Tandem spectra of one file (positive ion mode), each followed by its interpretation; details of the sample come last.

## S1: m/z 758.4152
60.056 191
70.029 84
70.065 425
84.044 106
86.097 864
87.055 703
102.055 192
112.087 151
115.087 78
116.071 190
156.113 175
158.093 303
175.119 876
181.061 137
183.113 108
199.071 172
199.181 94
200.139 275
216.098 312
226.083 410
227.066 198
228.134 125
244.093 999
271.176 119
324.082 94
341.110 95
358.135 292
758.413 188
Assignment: Low-mass fragments fit 158.093 C6H12N3O2+, 156.113 C7H14N3O+, 116.071 C5H10NO2+, 115.087 C5H11N2O+, 112.087 C5H10N3+, 102.055 C4H8NO2+, 87.055 C3H7N2O+, 86.097 C5H12N+, 84.044 C4H6NO+, 70.065 C4H8N+, 70.029 C3H4NO+. No confident formula. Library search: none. Eluted at 2.2 min.

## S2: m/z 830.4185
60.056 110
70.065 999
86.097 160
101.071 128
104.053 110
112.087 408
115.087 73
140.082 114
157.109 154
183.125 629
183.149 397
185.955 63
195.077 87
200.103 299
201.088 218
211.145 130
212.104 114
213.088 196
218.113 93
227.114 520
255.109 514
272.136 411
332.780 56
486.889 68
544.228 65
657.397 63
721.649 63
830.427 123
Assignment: Low-mass fragments fit 140.082 C6H10N3O+, 115.087 C5H11N2O+, 112.087 C5H10N3+, 101.071 C4H9N2O+, 86.097 C5H12N+, 70.065 C4H8N+. No confident formula. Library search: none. Eluted at 2.4 min.

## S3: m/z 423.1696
60.045 92 C2H6NO+
70.066 70 C4H8N+
84.045 70 C4H6NO+
84.081 32
85.040 66 C3H5N2O+
86.096 126 C5H12N+
87.056 33
101.071 42 C4H9N2O+
104.053 45 C4H10NS+
110.071 329 C5H8N3+
115.050 596 C4H7N2O2+
129.066 43 C5H9N2O2+
129.102 80 C6H13N2O+
130.065 73 C9H8N+
132.081 638 C9H10N+
150.059 48 C5H12NO2S+
158.084 83
159.092 203 C10H11N2+
169.076 55
170.060 71
183.092 104
187.087 791 C11H11N2O+
197.129 48 C10H17N2O2+
201.103 43 C12H13N2O+
229.097 76
246.124 999 C13H16N3O2+
274.119 616 C14H16N3O3+
319.113 52
Assignment: [M+H]+ of C19H26N4O5S; a weak lead is CSCCC(NC(=O)C(Cc1c[nH]c2ccccc12)NC(=O)C(N)CO)C(=O)O or something close to it. (p = 0.52). Eluted at 2.8 min.
Possible structures for C19H26N4O5S [M+H]+ (probability): CSCCC(NC(=O)C(Cc1c[nH]c2ccccc12)NC(=O)C(N)CO)C(=O)O: 42%; not listed: 58%

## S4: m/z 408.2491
86.097 999 C5H12N+
136.076 39
165.055 32
182.081 65 C9H12NO3+
199.181 452 C11H23N2O+
227.176 168 C12H23N2O2+
295.165 46 C15H23N2O4+
Assignment: [M+H]+ of C21H33N3O5; a weak lead is Ile-Ile-Tyr, CCC(C)C(N)C(=O)NC(C(=O)NC(Cc1ccc(O)cc1)C(=O)O)C(C)CC or something close to it. Likely class: Polypeptides. (p = 0.53). Eluted at 2.8 min.
Possible structures for C21H33N3O5 [M+H]+ (probability): Ile-Ile-Tyr, CCC(C)C(N)C(=O)NC(C(=O)NC(Cc1ccc(O)cc1)C(=O)O)C(C)CC: 14%; Ile-Leu-Tyr, CCC(C)C(N)C(=O)NC(CC(C)C)C(=O)NC(Cc1ccc(O)cc1)C(=O)O: 8%; Leu-Leu-Tyr, CC(C)CC(N)C(=O)NC(CC(C)C)C(=O)NC(Cc1ccc(O)cc1)C(=O)O: 6%; Leu-Ile-Tyr, CCC(C)C(NC(=O)C(N)CC(C)C)C(=O)NC(Cc1ccc(O)cc1)C(=O)O: 6%; not listed: 66%

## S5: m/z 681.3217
70.065 698 C4H8N+
72.081 104 C4H10N+
84.045 174 C4H6NO+
84.081 113 C5H10N+
86.097 266 C5H12N+
101.071 118 C4H9N2O+
110.072 50 C5H8N3+
120.081 56 C8H10N+
129.102 79 C6H13N2O+
130.051 55
133.061 57 C4H9N2O3+
136.076 79 C8H10NO+
160.999 44
167.082 74 C8H11N2O2+
169.134 46 C9H17N2O+
224.103 66 C10H14N3O3+
242.115 121 C13H17NNaO2+
262.153 51 C12H21N3NaO2+
285.159 67
308.160 117
313.312 46
314.155 56
382.175 85 C19H25N3NaO4+
409.221 448
455.227 211
552.279 343 C27H39N5NaO6+
620.028 48
681.322 999 precursor
Assignment: [M+Na]+ of C32H46N6O9; a weak lead is CC(NC(=O)C(N)C(C)C)C(=O)N1CCCC1C(=O)NC(Cc1ccccc1)C(=O)N1CCCC1C(=O)NC(CCC(=O)O)C(=O)O or something close to it. Likely class: Carboxylic acids and derivatives. Another ion of the same compound would help confirm this. (p = 0.69). Eluted at 2.9 min.

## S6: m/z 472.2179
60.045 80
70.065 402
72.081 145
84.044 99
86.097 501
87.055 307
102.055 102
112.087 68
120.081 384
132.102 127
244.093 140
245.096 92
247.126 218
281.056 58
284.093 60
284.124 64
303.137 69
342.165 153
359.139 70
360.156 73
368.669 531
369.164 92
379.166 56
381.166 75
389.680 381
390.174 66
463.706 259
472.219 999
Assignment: Low-mass fragments fit 132.102 C6H14NO2+, 120.081 C8H10N+, 112.087 C5H10N3+, 102.055 C4H8NO2+, 87.055 C3H7N2O+, 86.097 C5H12N+, 84.044 C4H6NO+, 72.081 C4H10N+, 70.065 C4H8N+, 60.045 C2H6NO+. No confident formula. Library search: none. Eluted at 3.3 min.

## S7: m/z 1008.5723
70.065 938 C4H8N+
72.081 110 C4H10N+
84.045 170 C4H6NO+
84.081 149 C5H10N+
86.097 193 C5H12N+
91.866 77
101.071 567 C4H9N2O+
102.055 65 C4H8NO2+
115.087 310 C5H11N2O+
129.102 124 C6H13N2O+
169.133 159 C9H17N2O+
197.128 273 C10H17N2O2+
198.123 136 C9H16N3O2+
214.155 68 C10H20N3O2+
225.124 78 C11H17N2O3+
226.119 999 C10H16N3O3+
226.141 55 C8H16N7O+
230.114 200
243.134 130 C11H19N2O4+
325.187 154 C15H25N4O4+
329.179 64
339.204 321
371.192 56
458.724 57
468.246 192
567.313 62
620.531 58
794.316 60
Assignment: [M+H]+ of C46H77N11O14; a weak lead is CCC(C)C(NC(=O)C(CCC(=O)O)NC(=O)C(CC(C)C)NC(=O)C(CCC(N)=O)NC(=O)C1CCCN1C(=O)C(N)C(C)C)C(=O)NC(C(=O)N1CCCC1C(=O)NC(CC(N)=O)C(=O)O)C(C)C or something close to it. (p = 0.51). Eluted at 3.3 min.
Possible structures for C46H77N11O14 [M+H]+ (probability): CCC(C)C(NC(=O)C(CCC(=O)O)NC(=O)C(CC(C)C)NC(=O)C(CCC(N)=O)NC(=O)C1CCCN1C(=O)C(N)C(C)C)C(=O)NC(C(=O)N1CCCC1C(=O)NC(CC(N)=O)C(=O)O)C(C)C: 24%; not listed: 76%

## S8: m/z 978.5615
70.065 603 C4H8N+
84.044 19
86.097 50 C5H12N+
98.060 22
101.071 30
115.087 126 C5H11N2O+
126.055 66 C6H8NO2+
173.128 47 C8H17N2O2+
195.113 41 C10H15N2O2+
198.124 74 C9H16N3O2+
200.139 20
226.082 23
226.119 427 C10H16N3O3+
228.134 20
229.155 500 C11H21N2O3+
243.109 40
295.140 23
312.167 28
323.135 35
326.208 999 C16H28N3O4+
340.162 352 C14H22N5O5+
357.189 37
408.225 17
425.253 58
453.246 132
522.267 23
635.354 26
653.367 36
Assignment: Ion formula probably C45H76N11O13+. (p = 0.59). Eluted at 3.4 min.

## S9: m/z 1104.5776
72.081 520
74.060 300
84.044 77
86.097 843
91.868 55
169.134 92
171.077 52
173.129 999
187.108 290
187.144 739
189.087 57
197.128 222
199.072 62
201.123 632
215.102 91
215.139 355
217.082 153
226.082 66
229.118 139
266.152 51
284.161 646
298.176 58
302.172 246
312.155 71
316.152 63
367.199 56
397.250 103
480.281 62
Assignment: Low-mass fragments fit 173.129 C8H17N2O2+, 171.077 C7H11N2O3+, 169.134 C9H17N2O+, 86.097 C5H12N+, 84.044 C4H6NO+, 74.060 C3H8NO+, 72.081 C4H10N+. No confident formula. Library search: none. Eluted at 3.6 min.

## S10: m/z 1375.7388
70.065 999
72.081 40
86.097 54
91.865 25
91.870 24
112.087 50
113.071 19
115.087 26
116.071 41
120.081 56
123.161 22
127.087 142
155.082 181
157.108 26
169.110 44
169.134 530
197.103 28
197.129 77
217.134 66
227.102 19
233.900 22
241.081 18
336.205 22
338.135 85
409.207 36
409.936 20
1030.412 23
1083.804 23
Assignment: Low-mass fragments fit 169.134 C9H17N2O+, 155.082 C7H11N2O2+, 127.087 C6H11N2O+, 120.081 C8H10N+, 112.087 C5H10N3+, 86.097 C5H12N+, 70.065 C4H8N+. No confident formula. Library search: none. Eluted at 3.8 min.

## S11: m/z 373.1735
70.066 156 C4H8N+
83.061 35 C4H7N2+
84.044 29 C4H6NO+
102.055 32 C4H8NO2+
113.021 46 C3H6NaO3+
142.063 63 C8H9NNa+
148.061 84 C5H10NO4+
180.113 44
181.097 152 C9H13N2O2+
208.109 57
209.092 96 C10H13N2O3+
242.080 50 C12H13NNaO3+
260.089 662 C12H15NNaO4+
355.162 120
373.174 999 precursor
Assignment: C18H26N2NaO5+; most likely C18H26N2O5 as [M+Na]+. No structure assigned. (p = 0.76). Eluted at 3.8 min.

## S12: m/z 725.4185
70.065 416 C4H8N+
72.081 427 C4H10N+
74.060 112 C3H8NO+
84.045 63 C4H6NO+
101.071 149 C4H9N2O+
119.082 114 C4H11N2O2+
169.134 738 C9H17N2O+
171.113 61 C8H15N2O2+
171.149 113 C9H19N2O+
173.129 43 C8H17N2O2+
185.092 55 C8H13N2O3+
195.077 71 C9H11N2O3+
197.128 999 C10H17N2O2+
199.108 68 C9H15N2O3+
199.144 82 C10H19N2O2+
201.124 47 C9H17N2O3+
212.103 105 C9H14N3O3+
213.087 106 C9H13N2O4+
230.114 310 C9H16N3O4+
280.165 72 C14H22N3O3+
296.197 433 C15H26N3O3+
298.176 127 C14H24N3O4+
311.172 49 C14H23N4O4+
331.163 78 C14H19N8O2+
367.272 64
395.267 91
397.245 55 C19H33N4O5+
430.231 50 C18H32N5O7+
Assignment: C33H57N8O10+; most likely C33H56N8O10 as [M+H]+. No structure assigned. Likely class: Carboxylic acids and derivatives. (p = 0.79). Eluted at 4.1 min.

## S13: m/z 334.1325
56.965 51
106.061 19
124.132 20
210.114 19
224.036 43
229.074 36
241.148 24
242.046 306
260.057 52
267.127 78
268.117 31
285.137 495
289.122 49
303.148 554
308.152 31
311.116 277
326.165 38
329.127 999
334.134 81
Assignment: Reads as metal adduct ion. (p = 0.50). Eluted at 4.8 min.

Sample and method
Species named by the depositors: Bacteria
MS platform: Q Exactive
Preparation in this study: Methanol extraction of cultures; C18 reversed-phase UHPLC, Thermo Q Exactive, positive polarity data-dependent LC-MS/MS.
Strain: JB232
Treatment: iron added
Study: Cheese culture extracts 20190516
Tags: cheese, bacteria, siderophore
